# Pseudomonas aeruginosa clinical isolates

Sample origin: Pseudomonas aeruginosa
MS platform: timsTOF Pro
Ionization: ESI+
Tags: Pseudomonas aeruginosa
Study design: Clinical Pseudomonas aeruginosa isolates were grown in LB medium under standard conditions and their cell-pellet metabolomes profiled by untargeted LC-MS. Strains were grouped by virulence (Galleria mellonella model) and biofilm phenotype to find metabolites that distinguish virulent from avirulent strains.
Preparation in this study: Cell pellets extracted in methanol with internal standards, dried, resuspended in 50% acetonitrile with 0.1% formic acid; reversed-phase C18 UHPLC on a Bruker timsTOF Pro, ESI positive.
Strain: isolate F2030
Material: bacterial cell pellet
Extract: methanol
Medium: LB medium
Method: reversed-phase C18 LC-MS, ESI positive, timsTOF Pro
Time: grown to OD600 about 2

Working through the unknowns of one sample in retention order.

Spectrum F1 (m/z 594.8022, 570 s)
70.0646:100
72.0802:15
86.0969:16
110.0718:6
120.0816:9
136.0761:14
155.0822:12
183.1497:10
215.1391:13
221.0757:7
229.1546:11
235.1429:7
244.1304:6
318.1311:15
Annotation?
Low-mass fragments fit 136.0761 C8H10NO+, 86.0969 C5H12N+, 72.0802 C4H10N+, 70.0646 C4H8N+.

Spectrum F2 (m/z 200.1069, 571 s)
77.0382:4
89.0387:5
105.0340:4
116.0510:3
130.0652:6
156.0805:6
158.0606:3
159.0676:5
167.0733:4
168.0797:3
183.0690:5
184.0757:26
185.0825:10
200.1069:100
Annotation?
Precursor loses CH4O to 168.0797, C3H6 to 158.0606. Low-mass fragments fit 156.0805 C11H10N+, 130.0652 C9H8N+, 89.0387 C7H5+, 77.0382 C6H5+.

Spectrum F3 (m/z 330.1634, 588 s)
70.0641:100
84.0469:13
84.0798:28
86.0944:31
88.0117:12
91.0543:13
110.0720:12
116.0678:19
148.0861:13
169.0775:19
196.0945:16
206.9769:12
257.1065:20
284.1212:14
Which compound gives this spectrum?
Precursor loses C2H6O to 284.1212. Low-mass fragments fit 91.0543 C7H7+.

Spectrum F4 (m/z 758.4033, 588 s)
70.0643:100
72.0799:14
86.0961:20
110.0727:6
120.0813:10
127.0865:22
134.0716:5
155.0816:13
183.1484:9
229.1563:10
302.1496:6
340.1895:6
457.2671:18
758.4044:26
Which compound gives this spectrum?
Low-mass fragments fit 155.0816 C7H11N2O2+, 134.0716 C7H8N3+, 127.0865 C6H11N2O+, 120.0813 C8H10N+, 86.0961 C5H12N+.

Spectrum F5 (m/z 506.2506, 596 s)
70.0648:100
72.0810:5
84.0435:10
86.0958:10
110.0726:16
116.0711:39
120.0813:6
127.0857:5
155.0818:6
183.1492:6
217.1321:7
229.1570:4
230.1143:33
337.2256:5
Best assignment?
Low-mass fragments fit 155.0818 C7H11N2O2+, 120.0813 C8H10N+, 116.0711 C5H10NO2+, 70.0648 C4H8N+.

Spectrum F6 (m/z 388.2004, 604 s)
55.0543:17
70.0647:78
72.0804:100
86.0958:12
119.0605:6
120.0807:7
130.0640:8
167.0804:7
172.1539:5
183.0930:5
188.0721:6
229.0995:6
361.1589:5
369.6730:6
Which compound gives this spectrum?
Low-mass fragments fit 120.0807 C8H10N+, 119.0605 C7H7N2+, 72.0804 C4H10N+, 70.0647 C4H8N+, 55.0543 C4H7+.

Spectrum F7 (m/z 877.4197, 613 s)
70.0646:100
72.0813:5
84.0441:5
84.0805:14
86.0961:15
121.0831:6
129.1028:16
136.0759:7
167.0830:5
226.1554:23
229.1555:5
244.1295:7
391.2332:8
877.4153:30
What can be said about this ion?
Low-mass fragments fit 136.0759 C8H10NO+, 129.1028 C6H13N2O+, 86.0961 C5H12N+, 84.0805 C5H10N+, 72.0813 C4H10N+, 70.0646 C4H8N+.

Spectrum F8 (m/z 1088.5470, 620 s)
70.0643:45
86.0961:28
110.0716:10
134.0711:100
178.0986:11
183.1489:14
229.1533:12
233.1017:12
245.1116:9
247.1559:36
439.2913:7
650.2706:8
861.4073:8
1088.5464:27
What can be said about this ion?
Low-mass fragments fit 134.0711 C7H8N3+, 110.0716 C5H8N3+, 86.0961 C5H12N+.

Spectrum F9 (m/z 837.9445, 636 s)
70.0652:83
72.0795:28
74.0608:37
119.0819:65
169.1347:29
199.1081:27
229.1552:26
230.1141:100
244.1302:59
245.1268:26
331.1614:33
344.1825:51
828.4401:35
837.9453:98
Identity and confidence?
Low-mass fragments fit 119.0819 C4H11N2O2+, 70.0652 C4H8N+.

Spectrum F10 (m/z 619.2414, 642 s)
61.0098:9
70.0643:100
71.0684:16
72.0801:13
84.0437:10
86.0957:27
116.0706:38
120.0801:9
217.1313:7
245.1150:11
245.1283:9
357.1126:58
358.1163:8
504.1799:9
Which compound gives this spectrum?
Low-mass fragments fit 116.0706 C5H10NO2+.

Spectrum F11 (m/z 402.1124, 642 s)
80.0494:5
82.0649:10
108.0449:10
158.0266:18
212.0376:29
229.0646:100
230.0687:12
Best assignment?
Low-mass fragments fit 108.0449 C6H6NO+, 82.0649 C5H8N+.

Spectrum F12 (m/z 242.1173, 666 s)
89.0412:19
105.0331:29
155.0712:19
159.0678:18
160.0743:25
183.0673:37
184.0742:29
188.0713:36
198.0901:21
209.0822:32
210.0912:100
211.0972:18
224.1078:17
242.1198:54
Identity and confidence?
Precursor loses H2O to 224.1078, CH4O to 210.0912. Formula candidates: C15H16NO2+, score 0.90. If C15H16NO2+: main product ions: 224.1078 C15H14NO+, 210.0912 C14H12NO+, 188.0713 C11H10NO2+, 105.0331 C7H5O+.

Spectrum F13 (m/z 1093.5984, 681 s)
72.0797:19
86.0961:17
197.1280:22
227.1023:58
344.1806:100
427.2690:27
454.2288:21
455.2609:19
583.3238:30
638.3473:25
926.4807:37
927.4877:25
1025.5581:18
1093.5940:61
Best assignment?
Low-mass fragments fit 86.0961 C5H12N+.

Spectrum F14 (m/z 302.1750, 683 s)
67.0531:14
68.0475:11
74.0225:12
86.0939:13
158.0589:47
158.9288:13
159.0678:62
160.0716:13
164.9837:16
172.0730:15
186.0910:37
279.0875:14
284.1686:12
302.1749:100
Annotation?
Likely formula C18H23NO3 ([M+H]+, ion C18H24NO3+).

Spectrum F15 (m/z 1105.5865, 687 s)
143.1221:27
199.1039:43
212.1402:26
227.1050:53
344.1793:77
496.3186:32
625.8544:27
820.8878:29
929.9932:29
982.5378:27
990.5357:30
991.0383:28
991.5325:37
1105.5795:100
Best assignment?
No annotation.

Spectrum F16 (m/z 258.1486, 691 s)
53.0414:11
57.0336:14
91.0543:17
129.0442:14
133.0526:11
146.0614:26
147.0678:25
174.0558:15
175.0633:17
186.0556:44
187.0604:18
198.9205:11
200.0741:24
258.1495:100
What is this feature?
Likely formula C16H19NO2 ([M+H]+, ion C16H20NO2+).

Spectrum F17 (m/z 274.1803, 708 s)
105.0425:10
119.0870:12
120.0451:11 "C7H6NO+"
130.0641:32
132.0795:10
158.0597:11 "C10H8NO+"
159.0684:37 "C10H9NO+•"
172.0749:51 "C11H10NO+"
183.0681:33
184.0767:25
210.0914:11
256.1707:100 "C17H22NO+ (H2O lost)"
257.1747:25
274.1831:40 "C17H24NO2+ precursor"
Identity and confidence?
Likely formula C17H23NO2 ([M+H]+, ion C17H24NO2+).
Ranked candidates for C17H23NO2 [M+H]+: 0.20 CC1CCC2C(C1)Nc1c(C(=O)O)cccc1C2(C)C | 0.05 2-(8-hydroxyoctyl)-1H-quinolin-4-one, O=c1cc(CCCCCCCCO)[nH]c2ccccc12 | 0.75 not listed

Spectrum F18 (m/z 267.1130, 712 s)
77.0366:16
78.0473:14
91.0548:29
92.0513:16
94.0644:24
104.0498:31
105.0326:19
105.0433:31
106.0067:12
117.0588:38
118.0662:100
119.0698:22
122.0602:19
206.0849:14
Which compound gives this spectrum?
Likely formula C16H14N2O2 ([M+H]+, ion C16H15N2O2+).

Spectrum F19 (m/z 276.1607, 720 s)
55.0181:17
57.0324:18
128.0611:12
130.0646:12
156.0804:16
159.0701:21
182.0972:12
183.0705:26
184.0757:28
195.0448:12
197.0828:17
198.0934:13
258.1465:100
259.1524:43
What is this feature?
The ion is C16H22NO3+. This scan alone may not settle the call.

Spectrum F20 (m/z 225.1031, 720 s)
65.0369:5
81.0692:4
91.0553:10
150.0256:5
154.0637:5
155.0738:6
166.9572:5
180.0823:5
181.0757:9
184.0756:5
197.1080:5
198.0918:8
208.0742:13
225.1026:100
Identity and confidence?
Precursor loses HCN to 198.0918, CO to 197.1080, CH3NO to 180.0823.

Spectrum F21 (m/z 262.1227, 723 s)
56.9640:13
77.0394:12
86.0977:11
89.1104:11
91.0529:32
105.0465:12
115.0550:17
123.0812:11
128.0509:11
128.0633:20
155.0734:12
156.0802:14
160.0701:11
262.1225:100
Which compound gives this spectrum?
Tentative composition C18H16NO+.

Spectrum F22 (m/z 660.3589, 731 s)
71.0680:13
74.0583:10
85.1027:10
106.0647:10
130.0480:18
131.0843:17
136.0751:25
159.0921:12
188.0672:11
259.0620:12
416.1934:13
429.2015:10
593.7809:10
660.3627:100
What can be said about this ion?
Low-mass fragments fit 159.0921 C10H11N2+, 106.0647 C7H8N+.

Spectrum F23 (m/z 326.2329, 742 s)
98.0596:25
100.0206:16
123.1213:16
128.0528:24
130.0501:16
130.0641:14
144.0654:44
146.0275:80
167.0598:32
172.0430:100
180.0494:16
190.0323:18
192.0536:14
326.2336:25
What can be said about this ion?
Tentative composition C18H32NO4+. Much of the strong signal is not assigned to this ion.

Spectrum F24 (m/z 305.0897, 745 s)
55.0541:4 "C4H7+"
71.0835:3
91.0545:13 "C7H7+"
119.0499:4 "C8H7O+"
143.0215:4 "C6H4N2NaO+"
157.0477:3
158.0334:49 "C8H7NaO2+•"
159.0349:7
159.0651:2
162.0477:3
188.0793:2
209.9636:3
262.0730:3
305.0909:100 "C16H14N2NaO3+ precursor"
Best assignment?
Tentatively (2-acetylphenyl)-(2-acetylphenyl)imino-oxidoazanium, CC(=O)c1ccccc1N=[N+]([O-])c1ccccc1C(C)=O (C16H14N2O3, [M+Na]+). This ion alone may not settle the call.

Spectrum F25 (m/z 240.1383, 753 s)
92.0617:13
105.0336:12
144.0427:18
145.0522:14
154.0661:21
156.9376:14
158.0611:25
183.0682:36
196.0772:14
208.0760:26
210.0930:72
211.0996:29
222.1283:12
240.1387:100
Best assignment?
Tentative composition C16H18NO+.

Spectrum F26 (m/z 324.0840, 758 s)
70.9945:29 "C3H3S+"
82.0633:9
90.0376:11 "C3H8NS+"
92.0505:8 "C6H6N+"
100.0218:19 "C4H6NS+"
112.0217:12 "C5H6NS+"
126.0374:10 "C6H8NS+"
128.0550:8
145.0433:54 "C5H9N2OS+"
146.0294:9
171.0586:50 "C7H11N2OS+"
180.0490:11
190.0317:100 "C10H8NOS+"
191.0370:11
What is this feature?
Likely formula C14H17N3O2S2 ([M+H]+, ion C14H18N3O2S2+). Likely class: Carboxylic acids and derivatives.
Ranked candidates for C14H17N3O2S2 [M+H]+: 0.48 CN1C(C(N)=O)CSC1C1CSC(c2ccccc2O)=N1 | 0.52 not listed

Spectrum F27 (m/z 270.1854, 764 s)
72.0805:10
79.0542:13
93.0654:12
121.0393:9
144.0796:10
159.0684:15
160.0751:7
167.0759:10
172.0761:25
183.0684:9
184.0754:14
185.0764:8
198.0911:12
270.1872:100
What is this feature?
Formula candidates: C18H24NO+, score 0.69. If right, neutral C18H23NO, [M+H]+. If C18H24NO+: main product ions: 198.0911 C13H12NO+, 184.0754 C12H10NO+, 172.0761 C11H10NO+, 160.0751 C10H10NO+, 79.0542 C6H7+, 72.0805 C4H10N+.

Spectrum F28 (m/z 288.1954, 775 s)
70.0645:20 "C4H8N+"
73.0636:11
110.0709:11
116.0745:11
159.0681:52 "C10H9NO+•"
160.0742:13
168.0795:15
172.0758:39 "C11H10NO+"
180.0797:14
183.0686:24
184.0748:28
198.0916:26
270.1853:100 "C18H24NO+ (H2O lost)"
288.1949:57 "C18H26NO2+ precursor"
What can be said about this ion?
Tentative composition C18H26NO2+.

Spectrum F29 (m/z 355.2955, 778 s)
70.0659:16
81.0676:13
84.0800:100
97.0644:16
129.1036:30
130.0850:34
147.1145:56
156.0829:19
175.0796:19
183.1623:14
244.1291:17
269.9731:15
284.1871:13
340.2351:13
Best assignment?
Likely formula C20H38N2O3 ([M+H]+, ion C20H39N2O3+).
